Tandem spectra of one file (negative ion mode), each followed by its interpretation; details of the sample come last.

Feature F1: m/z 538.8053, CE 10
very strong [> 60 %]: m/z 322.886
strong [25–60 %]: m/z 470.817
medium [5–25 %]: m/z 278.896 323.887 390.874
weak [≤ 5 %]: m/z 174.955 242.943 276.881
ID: Reads as inorganic or metal-containing ion. Estimated probability 0.80.

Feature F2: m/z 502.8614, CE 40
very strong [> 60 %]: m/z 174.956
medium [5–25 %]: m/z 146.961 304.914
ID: Reads as inorganic or metal-containing ion. Estimated probability 0.80.

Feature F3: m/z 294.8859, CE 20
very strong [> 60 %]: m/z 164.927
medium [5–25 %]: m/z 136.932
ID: Reads as inorganic or metal-containing ion. This scan alone may not settle the call. Estimated probability 0.78.

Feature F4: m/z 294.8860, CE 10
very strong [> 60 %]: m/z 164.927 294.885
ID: Reads as inorganic or metal-containing ion. This scan alone may not settle the call. Estimated probability 0.78.

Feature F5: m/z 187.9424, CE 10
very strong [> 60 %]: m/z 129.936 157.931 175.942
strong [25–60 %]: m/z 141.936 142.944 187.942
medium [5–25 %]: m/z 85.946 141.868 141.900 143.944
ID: Reads as inorganic or metal-containing ion. Estimated probability 0.80.

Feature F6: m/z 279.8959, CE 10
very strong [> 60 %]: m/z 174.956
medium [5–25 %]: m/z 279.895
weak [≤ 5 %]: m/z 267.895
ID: Reads as inorganic or metal-containing ion. Estimated probability 0.80.

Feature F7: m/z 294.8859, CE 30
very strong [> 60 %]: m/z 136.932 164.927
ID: Reads as inorganic or metal-containing ion. Estimated probability 0.80.

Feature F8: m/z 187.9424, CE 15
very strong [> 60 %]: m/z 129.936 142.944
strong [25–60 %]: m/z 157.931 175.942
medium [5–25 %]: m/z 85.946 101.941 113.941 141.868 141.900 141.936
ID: Reads as inorganic or metal-containing ion. Estimated probability 0.80.

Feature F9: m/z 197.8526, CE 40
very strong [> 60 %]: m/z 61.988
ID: Reads as inorganic or metal-containing ion. This scan alone may not settle the call. Estimated probability 0.78.

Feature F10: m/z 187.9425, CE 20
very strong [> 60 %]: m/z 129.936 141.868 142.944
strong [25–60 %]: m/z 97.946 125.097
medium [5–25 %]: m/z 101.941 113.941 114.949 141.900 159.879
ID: Reads as inorganic or metal-containing ion. Estimated probability 0.80.

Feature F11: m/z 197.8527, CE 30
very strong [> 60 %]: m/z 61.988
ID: Reads as inorganic or metal-containing ion. This scan alone may not settle the call. Estimated probability 0.77.

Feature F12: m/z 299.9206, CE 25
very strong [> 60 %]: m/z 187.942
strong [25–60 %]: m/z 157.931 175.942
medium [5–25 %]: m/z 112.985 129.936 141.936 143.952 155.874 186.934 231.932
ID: Reads as inorganic or metal-containing ion. Estimated probability 0.80.

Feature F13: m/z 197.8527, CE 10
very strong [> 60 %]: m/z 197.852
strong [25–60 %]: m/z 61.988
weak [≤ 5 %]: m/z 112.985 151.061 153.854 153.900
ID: Reads as inorganic or metal-containing ion. This scan alone may not settle the call. Estimated probability 0.76.

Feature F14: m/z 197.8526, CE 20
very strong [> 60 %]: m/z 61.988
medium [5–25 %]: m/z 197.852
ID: Reads as inorganic or metal-containing ion. Estimated probability 0.80.

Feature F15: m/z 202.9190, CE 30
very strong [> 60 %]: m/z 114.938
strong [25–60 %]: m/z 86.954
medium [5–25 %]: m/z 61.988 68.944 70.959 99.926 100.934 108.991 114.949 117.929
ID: Reads as inorganic or metal-containing ion. Estimated probability 0.80.

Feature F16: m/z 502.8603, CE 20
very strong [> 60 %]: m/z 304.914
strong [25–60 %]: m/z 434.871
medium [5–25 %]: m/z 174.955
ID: Reads as inorganic or metal-containing ion. Estimated probability 0.80.

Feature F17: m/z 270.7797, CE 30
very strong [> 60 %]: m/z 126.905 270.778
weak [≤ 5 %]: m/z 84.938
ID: Reads as inorganic or metal-containing ion. Estimated probability 0.80.

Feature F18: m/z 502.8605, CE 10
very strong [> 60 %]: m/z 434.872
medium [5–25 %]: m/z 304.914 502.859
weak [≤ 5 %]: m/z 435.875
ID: Reads as inorganic or metal-containing ion. This scan alone may not settle the call. Estimated probability 0.78.

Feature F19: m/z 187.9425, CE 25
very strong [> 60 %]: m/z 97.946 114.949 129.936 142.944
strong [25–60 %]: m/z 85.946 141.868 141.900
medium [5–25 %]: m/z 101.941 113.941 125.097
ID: Reads as inorganic or metal-containing ion. Estimated probability 0.80.

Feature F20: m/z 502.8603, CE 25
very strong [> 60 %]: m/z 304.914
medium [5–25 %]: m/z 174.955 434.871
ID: Reads as inorganic or metal-containing ion. This scan alone may not settle the call. Estimated probability 0.78.

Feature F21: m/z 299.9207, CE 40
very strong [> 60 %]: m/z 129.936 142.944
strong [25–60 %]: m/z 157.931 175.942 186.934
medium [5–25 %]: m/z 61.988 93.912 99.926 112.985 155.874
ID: Reads as inorganic or metal-containing ion. This scan alone may not settle the call. Estimated probability 0.78.

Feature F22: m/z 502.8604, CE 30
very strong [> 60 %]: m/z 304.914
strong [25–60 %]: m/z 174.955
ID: Reads as inorganic or metal-containing ion. This scan alone may not settle the call. Estimated probability 0.78.

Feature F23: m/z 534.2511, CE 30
very strong [> 60 %]: m/z 534.250 [C26H41NNaO7S- (precursor)]
weak [≤ 5 %]: m/z 96.959 [HO4S- hydrogen sulfate] 174.955 202.951
ID: Likely Sulfoglycolithocholic acid, CC(CCC(=O)NCC(=O)O)C1CCC2C3CCC4CC(OS(=O)(=O)O)CCC4(C)C3CCC12C (C26H43NO7S, [M+Na-2H]-). This ion alone may not settle the call. Estimated probability 0.79.

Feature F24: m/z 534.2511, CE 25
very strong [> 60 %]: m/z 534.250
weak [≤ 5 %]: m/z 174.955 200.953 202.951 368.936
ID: Likely Sulfoglycolithocholic acid, CC(CCC(=O)NCC(=O)O)C1CCC2C3CCC4CC(OS(=O)(=O)O)CCC4(C)C3CCC12C (C26H43NO7S, [M+Na-2H]-). Class: Steroids and steroid derivatives. This ion alone may not settle the call. Estimated probability 0.81.

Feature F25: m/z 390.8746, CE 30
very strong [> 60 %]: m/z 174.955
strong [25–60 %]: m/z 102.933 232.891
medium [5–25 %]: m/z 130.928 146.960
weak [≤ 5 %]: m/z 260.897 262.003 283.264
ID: Reads as inorganic or metal-containing ion. Estimated probability 0.80.

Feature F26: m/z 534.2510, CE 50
very strong [> 60 %]: m/z 96.959 [HO4S- hydrogen sulfate]
medium [5–25 %]: m/z 118.941 534.250 [C26H41NNaO7S- (precursor)]
weak [≤ 5 %]: m/z 74.023 437.236
ID: Likely Sulfoglycolithocholic acid, CC(CCC(=O)NCC(=O)O)C1CCC2C3CCC4CC(OS(=O)(=O)O)CCC4(C)C3CCC12C (C26H43NO7S, [M+Na-2H]-). This ion alone may not settle the call. Estimated probability 0.79.

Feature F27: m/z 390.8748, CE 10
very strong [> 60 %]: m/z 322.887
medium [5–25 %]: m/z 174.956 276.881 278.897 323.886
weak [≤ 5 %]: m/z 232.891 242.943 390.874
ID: Reads as inorganic or metal-containing ion. Estimated probability 0.80.

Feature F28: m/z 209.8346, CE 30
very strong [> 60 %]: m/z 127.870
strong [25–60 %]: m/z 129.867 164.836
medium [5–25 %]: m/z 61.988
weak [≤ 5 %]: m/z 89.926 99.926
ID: Reads as inorganic or metal-containing ion. Estimated probability 0.80.

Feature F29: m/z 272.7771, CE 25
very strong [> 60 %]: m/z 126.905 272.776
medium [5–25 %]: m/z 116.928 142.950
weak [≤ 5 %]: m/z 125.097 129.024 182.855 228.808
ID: Reads as inorganic or metal-containing ion. Estimated probability 0.80.

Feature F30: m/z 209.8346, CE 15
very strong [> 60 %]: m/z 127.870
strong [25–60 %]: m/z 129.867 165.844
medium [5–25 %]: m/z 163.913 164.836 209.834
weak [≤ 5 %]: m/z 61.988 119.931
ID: Reads as inorganic or metal-containing ion. Estimated probability 0.80.

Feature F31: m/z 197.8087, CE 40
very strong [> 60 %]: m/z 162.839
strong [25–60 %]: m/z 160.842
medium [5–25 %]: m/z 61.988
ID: Reads as inorganic or metal-containing ion. This scan alone may not settle the call. Estimated probability 0.78.

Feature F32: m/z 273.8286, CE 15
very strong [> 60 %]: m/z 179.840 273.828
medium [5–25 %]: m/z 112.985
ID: Reads as inorganic or metal-containing ion. This scan alone may not settle the call. Estimated probability 0.78.

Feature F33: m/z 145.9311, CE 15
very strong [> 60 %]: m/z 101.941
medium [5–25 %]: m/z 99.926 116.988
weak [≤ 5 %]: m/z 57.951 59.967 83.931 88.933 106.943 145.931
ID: Mass differences fit CO2 to 101.941, CH2O2 to 99.926. No confident formula. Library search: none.

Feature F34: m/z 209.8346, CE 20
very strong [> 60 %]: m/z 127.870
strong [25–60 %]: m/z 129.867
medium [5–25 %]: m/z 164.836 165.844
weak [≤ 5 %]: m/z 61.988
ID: Reads as inorganic or metal-containing ion. Estimated probability 0.80.

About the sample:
Source given for the study: Homo sapiens
Data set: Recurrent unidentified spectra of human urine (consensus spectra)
